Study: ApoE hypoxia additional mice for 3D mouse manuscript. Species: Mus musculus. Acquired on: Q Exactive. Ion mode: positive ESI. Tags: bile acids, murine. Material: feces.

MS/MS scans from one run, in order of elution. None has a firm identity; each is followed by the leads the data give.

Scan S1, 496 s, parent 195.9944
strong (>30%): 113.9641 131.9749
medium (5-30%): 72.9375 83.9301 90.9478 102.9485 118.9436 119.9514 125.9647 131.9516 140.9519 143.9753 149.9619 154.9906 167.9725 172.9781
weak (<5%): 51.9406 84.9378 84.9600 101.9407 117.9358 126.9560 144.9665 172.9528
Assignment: Likely inorganic or metal-containing ion.

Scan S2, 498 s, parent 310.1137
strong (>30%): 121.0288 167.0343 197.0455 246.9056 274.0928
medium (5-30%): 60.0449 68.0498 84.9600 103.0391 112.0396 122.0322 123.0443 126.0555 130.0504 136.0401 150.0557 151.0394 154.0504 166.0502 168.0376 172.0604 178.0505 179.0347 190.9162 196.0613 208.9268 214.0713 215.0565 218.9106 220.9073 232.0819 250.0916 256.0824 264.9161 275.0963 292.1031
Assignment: [M+H]+ of C11H19NO9; probably N-acetylneuraminate, CC(=O)NC1C(O)CC(O)(C(=O)O)OC1C(O)C(O)CO or a near isomer. Class: Organooxygen compounds.
Ranked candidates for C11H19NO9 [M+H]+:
  N-acetylneuraminate, CC(=O)NC1C(O)CC(O)(C(=O)O)OC1C(O)C(O)CO, p=50%
  Aceneuramic acid, CC(=O)NC(C(O)CC(=O)C(=O)O)C(O)C(O)C(O)CO, p=6%
  CC(=O)NC1C(O)CC(O)(C(=O)O)OC(CO)C(O)C1O, p=5%
  something else, p=39%
Fragment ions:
  292.1031 C11H18NO8+ loss of H2O
  274.0928 C11H16NO7+ loss of 2 H2O
  256.0824 C11H14NO6+ loss of 3 H2O
  232.0819 C9H14NO6+ loss of C2H6O3
  215.0565 C9H11O6+ loss of C2H9NO3
  214.0713 C9H12NO5+ loss of C2H8O4
  197.0455 C9H9O5+
  196.0613 C9H10NO4+
  179.0347 C9H7O4+
  178.0505 C9H8NO3+
  172.0604 C7H10NO4+
  167.0343 C8H7O4+
  166.0502 C8H8NO3+
  154.0504 C7H8NO3+
  151.0394 C8H7O3+
  150.0557 C8H8NO2+
  136.0401 C7H6NO2+
  130.0504 C5H8NO3+
  126.0555 C6H8NO2+
  123.0443 C7H7O2+
  121.0288 C7H5O2+
  112.0396 C5H6NO2+
  103.0391 C4H7O3+
  68.0498 C4H6N+
  60.0449 C2H6NO+

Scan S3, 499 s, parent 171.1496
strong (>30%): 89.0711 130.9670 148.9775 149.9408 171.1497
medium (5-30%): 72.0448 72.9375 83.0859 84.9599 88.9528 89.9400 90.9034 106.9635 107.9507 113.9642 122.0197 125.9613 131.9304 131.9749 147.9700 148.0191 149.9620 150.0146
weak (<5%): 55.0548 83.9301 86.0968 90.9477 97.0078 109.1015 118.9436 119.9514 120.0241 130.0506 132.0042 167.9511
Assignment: Ion formula probably C9H19N2O+. Much of the strong signal is not assigned to this ion.

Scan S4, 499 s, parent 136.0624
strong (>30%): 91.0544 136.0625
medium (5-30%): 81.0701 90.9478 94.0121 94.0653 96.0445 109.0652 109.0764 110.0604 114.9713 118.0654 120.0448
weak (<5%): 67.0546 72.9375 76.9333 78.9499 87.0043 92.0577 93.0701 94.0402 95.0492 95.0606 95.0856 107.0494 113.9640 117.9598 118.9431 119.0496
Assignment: Ion formula probably C5H6N5+.

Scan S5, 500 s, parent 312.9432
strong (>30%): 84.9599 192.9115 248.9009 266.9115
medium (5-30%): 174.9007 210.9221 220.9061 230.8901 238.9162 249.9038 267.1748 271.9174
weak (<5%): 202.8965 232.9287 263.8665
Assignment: Likely inorganic or metal-containing ion.

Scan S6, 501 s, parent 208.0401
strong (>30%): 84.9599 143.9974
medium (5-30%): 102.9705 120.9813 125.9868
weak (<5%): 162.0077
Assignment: Likely calcium adduct ion: CaC7H10N3O2+.

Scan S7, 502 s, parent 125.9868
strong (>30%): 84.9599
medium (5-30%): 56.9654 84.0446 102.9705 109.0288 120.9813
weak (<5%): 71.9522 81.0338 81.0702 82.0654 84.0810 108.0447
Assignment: Likely calcium adduct ion: CaC3H4NO2+.

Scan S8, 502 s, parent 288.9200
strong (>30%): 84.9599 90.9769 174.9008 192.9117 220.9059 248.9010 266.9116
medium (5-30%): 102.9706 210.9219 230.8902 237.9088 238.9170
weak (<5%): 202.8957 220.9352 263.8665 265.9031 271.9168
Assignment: Likely inorganic or metal-containing ion.

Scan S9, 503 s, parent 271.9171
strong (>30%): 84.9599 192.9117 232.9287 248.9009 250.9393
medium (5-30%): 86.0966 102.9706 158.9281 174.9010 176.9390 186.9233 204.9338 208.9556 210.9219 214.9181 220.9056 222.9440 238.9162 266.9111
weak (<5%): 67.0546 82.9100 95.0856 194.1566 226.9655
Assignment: Likely inorganic or metal-containing ion.

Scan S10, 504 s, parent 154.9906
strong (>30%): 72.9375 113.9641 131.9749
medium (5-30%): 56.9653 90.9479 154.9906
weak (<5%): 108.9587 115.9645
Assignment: Likely inorganic or metal-containing ion.

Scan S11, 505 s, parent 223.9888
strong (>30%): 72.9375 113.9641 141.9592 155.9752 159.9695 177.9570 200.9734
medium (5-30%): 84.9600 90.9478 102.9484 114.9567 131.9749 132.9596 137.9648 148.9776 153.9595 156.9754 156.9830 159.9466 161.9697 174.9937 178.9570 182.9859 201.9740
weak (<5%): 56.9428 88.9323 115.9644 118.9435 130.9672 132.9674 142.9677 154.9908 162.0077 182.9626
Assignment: Likely inorganic or metal-containing ion.

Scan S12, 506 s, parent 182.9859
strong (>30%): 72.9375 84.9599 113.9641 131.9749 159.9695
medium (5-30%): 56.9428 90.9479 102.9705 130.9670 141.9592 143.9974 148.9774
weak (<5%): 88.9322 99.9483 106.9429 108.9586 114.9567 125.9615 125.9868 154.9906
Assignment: Likely inorganic or metal-containing ion.

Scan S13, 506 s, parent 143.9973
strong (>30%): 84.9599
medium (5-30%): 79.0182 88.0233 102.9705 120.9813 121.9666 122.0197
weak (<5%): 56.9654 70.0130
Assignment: Likely inorganic or metal-containing ion. This scan alone may not settle the call.

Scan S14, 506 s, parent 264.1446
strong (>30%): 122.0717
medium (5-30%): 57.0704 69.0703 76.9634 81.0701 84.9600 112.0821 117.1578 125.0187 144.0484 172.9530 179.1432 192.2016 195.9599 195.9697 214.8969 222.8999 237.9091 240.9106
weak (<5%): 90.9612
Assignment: Low-mass fragments fit 122.0717 C6H8N3+, 81.0701 C6H9+, 69.0703 C5H9+, 57.0704 C4H9+.

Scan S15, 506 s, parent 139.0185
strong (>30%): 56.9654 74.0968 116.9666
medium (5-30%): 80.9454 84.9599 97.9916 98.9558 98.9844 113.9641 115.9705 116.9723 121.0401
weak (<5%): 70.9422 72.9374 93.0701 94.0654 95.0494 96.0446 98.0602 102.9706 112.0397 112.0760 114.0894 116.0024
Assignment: Likely calcium adduct ion: CaC4H7N2O+.

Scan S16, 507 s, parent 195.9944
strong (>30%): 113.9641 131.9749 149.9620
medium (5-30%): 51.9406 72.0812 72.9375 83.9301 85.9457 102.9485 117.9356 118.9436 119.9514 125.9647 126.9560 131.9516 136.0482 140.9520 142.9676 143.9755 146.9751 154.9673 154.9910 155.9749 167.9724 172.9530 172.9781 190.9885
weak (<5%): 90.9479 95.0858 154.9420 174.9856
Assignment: Likely inorganic or metal-containing ion.
